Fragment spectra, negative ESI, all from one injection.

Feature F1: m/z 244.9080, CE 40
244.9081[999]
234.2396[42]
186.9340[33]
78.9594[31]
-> Tentative composition C8Cl3N2O-. Retention time: 145 s.

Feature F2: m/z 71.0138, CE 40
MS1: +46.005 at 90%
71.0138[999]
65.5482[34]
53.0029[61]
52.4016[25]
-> Composition C3H3O2-; not identified further. Possibly formed in the source. Retention time: 146 s.
Peak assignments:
  53.0029 = C3HO- (H2O lost)
  71.0138 = C3H3O2- precursor

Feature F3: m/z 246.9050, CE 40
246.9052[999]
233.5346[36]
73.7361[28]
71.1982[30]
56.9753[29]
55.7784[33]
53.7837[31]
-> Tentative composition C8Cl3N2O-. What was isolated is the M+2 isotope of that ion. Retention time: 146 s.

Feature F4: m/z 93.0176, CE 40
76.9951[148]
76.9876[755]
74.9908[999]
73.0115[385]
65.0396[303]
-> Precursor loses HF to 73.0115. The spectrum may be mixed. Retention time: 149 s.

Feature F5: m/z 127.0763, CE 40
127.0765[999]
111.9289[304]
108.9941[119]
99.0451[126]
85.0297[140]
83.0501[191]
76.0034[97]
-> Ion C7H11O2-, likely [M-H]- of C7H12O2; structure open. Retention time: 150 s.

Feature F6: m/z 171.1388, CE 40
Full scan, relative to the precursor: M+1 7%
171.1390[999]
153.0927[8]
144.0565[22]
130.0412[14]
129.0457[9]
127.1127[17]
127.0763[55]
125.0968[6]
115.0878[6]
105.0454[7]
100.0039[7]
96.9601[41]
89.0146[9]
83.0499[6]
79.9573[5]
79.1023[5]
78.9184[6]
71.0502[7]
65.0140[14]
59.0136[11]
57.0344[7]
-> Composition C10H19O2-; not identified further. A better scan would help confirm this. Retention time: 150 s.

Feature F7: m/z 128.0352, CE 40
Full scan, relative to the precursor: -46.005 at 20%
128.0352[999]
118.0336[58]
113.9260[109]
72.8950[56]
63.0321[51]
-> Tentative composition C5H6NO3-. Retention time: 150 s.

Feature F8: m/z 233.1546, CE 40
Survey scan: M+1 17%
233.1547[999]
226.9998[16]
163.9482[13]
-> Composition C15H21O2-; not identified further. A better scan would help confirm this. Retention time: 150 s.

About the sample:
Mass spectrometer: Thermo Q Exactive HF-X Orbitrap
Preparation in this study: Tissue (10 mg) extracted in 80% methanol with heavy-labelled internal standards; HILIC ZIC-pHILIC pH 9; Q Exactive HF-X, positive/negative polarity switching, full MS; pooled QC injected regularly.
Run type: pooled QC
Method: data-dependent MS/MS, negative mode
Sample: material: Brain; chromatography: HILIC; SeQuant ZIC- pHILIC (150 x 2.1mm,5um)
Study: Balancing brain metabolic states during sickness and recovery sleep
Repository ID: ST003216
